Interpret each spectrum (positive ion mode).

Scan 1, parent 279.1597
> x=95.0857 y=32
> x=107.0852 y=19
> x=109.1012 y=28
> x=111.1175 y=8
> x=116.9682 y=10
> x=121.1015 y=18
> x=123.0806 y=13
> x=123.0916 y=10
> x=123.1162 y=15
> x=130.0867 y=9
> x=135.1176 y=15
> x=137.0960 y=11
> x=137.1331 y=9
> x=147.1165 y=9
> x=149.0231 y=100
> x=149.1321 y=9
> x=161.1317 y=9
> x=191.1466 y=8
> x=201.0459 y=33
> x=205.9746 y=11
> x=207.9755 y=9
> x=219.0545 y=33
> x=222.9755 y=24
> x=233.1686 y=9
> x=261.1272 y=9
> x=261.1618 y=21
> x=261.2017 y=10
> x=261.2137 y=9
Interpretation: Ion C16H23O4+, likely [M+H]+ of C16H22O4; structure open. It comes off at 4657 s.
Peak assignments: 95.0857 C7H11+ loss of C9H12O4 | 107.0852 C8H11+ loss of C8H12O4 | 109.1012 C8H13+ loss of C8H10O4 | 111.1175 C8H15+ loss of C8H8O4 | 121.1015 C9H13+ loss of C7H10O4 | 123.0806 C8H11O+ loss of C8H12O3 | 123.1162 C9H15+ loss of C7H8O4 | 135.1176 C10H15+ loss of C6H8O4 | 137.0960 C9H13O+ loss of C7H10O3 | 137.1331 C10H17+ loss of C6H6O4 | 147.1165 C11H15+ loss of C5H8O4 | 149.0231 C8H5O3+ loss of C8H18O | 149.1321 C11H17+ loss of C5H6O4 | 161.1317 C12H17+ loss of C4H6O4
Ranked candidates for C16H22O4 [M+H]+: Dibutyl phthalate, CCCCOC(=O)c1ccccc1C(=O)OCCCC (30%) | Diisobutyl phthalate, CC(C)COC(=O)c1ccccc1C(=O)OCC(C)C (7%) | none of these (63%)

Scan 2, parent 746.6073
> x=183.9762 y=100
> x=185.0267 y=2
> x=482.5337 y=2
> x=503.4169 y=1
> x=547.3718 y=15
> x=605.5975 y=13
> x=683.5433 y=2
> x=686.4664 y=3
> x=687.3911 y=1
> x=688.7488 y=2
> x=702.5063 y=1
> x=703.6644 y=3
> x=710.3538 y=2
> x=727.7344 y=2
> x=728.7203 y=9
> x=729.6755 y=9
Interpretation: Ion formula probably C42H85NO7P+. This scan alone may not settle the call. It comes off at 4666 s.

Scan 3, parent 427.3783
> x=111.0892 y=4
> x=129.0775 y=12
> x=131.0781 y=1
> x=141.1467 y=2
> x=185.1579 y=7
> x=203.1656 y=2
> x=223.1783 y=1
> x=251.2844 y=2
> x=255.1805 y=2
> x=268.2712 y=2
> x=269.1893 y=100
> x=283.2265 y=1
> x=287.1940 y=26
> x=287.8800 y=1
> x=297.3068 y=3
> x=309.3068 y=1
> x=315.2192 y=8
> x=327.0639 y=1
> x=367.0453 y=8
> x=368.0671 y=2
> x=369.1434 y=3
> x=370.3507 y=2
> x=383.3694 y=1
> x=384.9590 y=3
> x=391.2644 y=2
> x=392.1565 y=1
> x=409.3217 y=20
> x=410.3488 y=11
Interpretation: The ion is C26H51O4+. This scan alone may not settle the call. Much of the strong signal is not assigned to this ion. It comes off at 4669 s.

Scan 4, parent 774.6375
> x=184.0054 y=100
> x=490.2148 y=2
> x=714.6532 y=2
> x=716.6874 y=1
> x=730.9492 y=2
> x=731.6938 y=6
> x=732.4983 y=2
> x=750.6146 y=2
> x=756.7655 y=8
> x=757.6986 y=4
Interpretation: Ion formula probably C44H89NO7P+. This scan alone may not settle the call. It comes off at 4672 s.

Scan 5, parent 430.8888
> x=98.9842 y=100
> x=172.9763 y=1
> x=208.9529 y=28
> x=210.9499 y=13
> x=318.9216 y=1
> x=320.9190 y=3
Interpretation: Reads as inorganic or metal-containing ion. It comes off at 4673 s.

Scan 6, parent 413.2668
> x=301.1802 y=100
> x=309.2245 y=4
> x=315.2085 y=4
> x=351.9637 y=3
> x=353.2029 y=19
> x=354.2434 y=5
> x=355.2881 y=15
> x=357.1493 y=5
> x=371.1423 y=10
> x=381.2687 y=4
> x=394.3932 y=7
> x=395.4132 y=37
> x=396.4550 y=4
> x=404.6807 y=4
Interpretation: Ion formula probably C24H38NaO4+. It comes off at 4678 s.
Peak assignments: 301.1802 C19H25O3+ loss of C5H13NaO

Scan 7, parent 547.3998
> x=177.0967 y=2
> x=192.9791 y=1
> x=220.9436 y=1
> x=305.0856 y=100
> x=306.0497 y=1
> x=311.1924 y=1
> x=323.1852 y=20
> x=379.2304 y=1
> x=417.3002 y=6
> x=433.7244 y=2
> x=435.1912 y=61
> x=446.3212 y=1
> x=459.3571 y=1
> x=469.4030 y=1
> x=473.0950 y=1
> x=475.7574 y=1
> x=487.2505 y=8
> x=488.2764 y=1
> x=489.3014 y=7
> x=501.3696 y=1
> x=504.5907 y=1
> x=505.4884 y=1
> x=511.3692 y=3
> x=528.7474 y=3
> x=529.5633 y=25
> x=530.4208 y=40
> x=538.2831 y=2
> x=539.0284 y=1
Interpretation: The ion is C33H55O6+. This scan alone may not settle the call. Much of the strong signal is not assigned to this ion. It comes off at 4683 s.

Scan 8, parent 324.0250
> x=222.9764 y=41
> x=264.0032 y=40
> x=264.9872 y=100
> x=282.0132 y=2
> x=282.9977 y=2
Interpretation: Reads as inorganic or metal-containing ion. This scan alone may not settle the call. It comes off at 4683 s.

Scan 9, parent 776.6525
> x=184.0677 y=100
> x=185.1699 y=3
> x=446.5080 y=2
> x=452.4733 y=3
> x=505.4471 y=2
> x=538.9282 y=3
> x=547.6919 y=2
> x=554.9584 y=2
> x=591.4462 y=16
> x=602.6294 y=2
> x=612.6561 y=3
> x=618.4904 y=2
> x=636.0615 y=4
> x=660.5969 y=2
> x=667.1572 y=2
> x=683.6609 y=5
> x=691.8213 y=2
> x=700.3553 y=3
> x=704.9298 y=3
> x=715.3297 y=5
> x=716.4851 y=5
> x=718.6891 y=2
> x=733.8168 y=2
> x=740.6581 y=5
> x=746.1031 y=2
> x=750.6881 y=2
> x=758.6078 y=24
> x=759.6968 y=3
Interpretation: Ion formula probably C44H91NO7P+. It comes off at 4685 s.

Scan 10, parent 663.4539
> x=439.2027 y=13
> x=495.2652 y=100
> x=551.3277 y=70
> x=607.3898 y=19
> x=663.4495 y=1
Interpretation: Likely Tris(2,4-di-tert-butylphenyl)phosphate, CC(C)(C)c1ccc(OP(=O)(Oc2ccc(C(C)(C)C)cc2C(C)(C)C)Oc2ccc(C(C)(C)C)cc2C(C)(C)C)c(C(C)(C)C)c1 (C42H63O4P, [M+H]+). It comes off at 4687 s.
Peak assignments: 439.2027 C26H32O4P+ | 495.2652 C30H40O4P+ loss of C12H24 | 551.3277 C34H48O4P+ loss of C8H16 | 607.3898 C38H56O4P+ loss of C4H8 | 663.4495 precursor
Ranked candidates for C42H63O4P [M+H]+: Tris(2,4-di-tert-butylphenyl)phosphate, CC(C)(C)c1ccc(OP(=O)(Oc2ccc(C(C)(C)C)cc2C(C)(C)C)Oc2ccc(C(C)(C)C)cc2C(C)(C)C)c(C(C)(C)C)c1 (80%) | tris(3,5-ditert-butylphenyl) phosphate, CC(C)(C)c1cc(OP(=O)(Oc2cc(C(C)(C)C)cc(C(C)(C)C)c2)Oc2cc(C(C)(C)C)cc(C(C)(C)C)c2)cc(C(C)(C)C)c1 (4%) | none of these (16%)

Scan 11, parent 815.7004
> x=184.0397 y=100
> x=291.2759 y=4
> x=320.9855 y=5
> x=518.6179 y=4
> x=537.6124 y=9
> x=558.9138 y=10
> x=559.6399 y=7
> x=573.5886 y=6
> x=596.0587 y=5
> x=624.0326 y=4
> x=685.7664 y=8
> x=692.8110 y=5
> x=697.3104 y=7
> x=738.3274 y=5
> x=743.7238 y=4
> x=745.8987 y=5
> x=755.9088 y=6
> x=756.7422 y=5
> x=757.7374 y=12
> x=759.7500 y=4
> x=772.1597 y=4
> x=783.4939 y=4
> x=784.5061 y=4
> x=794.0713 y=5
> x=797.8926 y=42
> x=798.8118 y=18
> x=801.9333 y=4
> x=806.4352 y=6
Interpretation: Ion formula probably C47H96N2O6P+. It comes off at 4690 s.

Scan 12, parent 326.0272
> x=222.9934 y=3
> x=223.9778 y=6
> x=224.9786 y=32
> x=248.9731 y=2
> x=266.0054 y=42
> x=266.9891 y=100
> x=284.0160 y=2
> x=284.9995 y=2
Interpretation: Reads as inorganic or metal-containing ion. This scan alone may not settle the call. It comes off at 4694 s.

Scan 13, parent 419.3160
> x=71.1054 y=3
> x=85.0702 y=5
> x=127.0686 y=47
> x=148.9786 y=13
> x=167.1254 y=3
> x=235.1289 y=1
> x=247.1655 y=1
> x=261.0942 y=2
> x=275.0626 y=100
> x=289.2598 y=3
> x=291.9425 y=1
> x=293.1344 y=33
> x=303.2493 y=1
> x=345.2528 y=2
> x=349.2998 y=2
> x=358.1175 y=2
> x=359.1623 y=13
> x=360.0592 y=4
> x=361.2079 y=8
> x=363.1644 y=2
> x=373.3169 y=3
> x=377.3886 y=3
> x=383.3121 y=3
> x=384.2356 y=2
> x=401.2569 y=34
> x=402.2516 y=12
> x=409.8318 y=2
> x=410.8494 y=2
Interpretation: Ion formula probably C26H43O4+. This scan alone may not settle the call. Much of the strong signal is not assigned to this ion. It comes off at 4696 s.

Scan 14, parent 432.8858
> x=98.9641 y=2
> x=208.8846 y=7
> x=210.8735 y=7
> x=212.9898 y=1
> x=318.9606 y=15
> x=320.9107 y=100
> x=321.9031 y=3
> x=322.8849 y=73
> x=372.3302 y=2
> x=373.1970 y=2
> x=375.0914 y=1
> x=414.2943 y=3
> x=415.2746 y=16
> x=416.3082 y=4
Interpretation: Reads as inorganic or metal-containing ion. This scan alone may not settle the call. It comes off at 4697 s.

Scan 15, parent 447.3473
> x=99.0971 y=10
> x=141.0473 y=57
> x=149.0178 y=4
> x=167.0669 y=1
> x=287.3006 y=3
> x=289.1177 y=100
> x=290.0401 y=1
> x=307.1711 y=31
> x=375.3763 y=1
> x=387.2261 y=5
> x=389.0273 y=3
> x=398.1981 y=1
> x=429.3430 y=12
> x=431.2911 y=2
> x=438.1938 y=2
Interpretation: Ion formula probably C28H47O4+. This scan alone may not settle the call. Much of the strong signal is not assigned to this ion. It comes off at 4701 s.

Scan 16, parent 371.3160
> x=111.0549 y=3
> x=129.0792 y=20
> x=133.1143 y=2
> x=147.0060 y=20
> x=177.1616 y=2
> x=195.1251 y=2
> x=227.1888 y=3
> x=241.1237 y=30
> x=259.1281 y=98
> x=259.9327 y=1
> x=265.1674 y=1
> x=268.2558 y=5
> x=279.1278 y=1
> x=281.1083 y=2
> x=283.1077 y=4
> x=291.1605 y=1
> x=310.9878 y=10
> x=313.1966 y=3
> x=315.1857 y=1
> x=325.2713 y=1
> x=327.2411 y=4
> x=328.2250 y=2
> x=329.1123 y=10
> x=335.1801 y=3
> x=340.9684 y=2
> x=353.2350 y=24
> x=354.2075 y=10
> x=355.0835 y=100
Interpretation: The ion is C22H43O4+. This scan alone may not settle the call. Much of the strong signal is not assigned to this ion. It comes off at 4703 s.

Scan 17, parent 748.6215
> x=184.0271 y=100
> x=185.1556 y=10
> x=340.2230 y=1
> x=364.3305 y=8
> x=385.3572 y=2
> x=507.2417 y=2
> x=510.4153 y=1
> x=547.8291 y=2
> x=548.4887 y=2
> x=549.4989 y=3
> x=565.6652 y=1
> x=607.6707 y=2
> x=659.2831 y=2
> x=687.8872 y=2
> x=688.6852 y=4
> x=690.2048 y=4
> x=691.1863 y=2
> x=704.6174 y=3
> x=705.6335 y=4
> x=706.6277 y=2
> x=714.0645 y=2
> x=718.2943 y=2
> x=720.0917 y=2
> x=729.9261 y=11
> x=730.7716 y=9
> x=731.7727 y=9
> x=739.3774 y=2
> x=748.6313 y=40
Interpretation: Ion formula probably C42H87NO7P+. This scan alone may not settle the call. It comes off at 4716 s.

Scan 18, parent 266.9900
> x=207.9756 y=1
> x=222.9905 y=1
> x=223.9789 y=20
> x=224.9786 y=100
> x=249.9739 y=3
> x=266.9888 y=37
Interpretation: Reads as inorganic or metal-containing ion. It comes off at 4718 s.

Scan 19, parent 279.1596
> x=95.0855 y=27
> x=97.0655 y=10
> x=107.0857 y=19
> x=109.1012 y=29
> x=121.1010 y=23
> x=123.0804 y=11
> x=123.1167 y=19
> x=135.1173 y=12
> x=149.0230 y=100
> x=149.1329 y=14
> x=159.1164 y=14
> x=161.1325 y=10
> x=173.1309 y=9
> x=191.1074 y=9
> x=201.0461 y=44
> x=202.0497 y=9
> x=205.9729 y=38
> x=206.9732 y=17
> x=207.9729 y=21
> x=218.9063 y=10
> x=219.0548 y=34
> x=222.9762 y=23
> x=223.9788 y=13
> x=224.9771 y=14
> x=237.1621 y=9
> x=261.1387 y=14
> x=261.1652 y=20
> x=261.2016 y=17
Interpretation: Ion formula probably C16H23O4+. It comes off at 4721 s.
Peak assignments: 95.0855 C7H11+ loss of C9H12O4 | 97.0655 C6H9O+ loss of C10H14O3 | 107.0857 C8H11+ loss of C8H12O4 | 109.1012 C8H13+ loss of C8H10O4 | 121.1010 C9H13+ loss of C7H10O4 | 123.0804 C8H11O+ loss of C8H12O3 | 123.1167 C9H15+ loss of C7H8O4 | 135.1173 C10H15+ loss of C6H8O4 | 149.0230 C8H5O3+ loss of C8H18O | 149.1329 C11H17+ loss of C5H6O4 | 159.1164 C12H15+ loss of C4H8O4 | 161.1325 C12H17+ loss of C4H6O4 | 191.1074 C12H15O2+ loss of C4H8O2

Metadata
Source: Homo sapiens
MS platform: LTQ Orbitrap Velos
Preparation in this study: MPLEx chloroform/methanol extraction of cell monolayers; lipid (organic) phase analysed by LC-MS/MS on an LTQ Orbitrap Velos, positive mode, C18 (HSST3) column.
Run details: material: cultured lung cells, lipid extract; treatment: mock infection; time: 36 h; method: lipidomics LC-MS/MS, positive mode, C18 column, LTQ Orbitrap Velos; extract: MPLEx chloroform/methanol, organic phase (lipids); strain: Calu-3
Title: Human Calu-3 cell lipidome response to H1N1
Tags: omics, lipidomics, H7N9
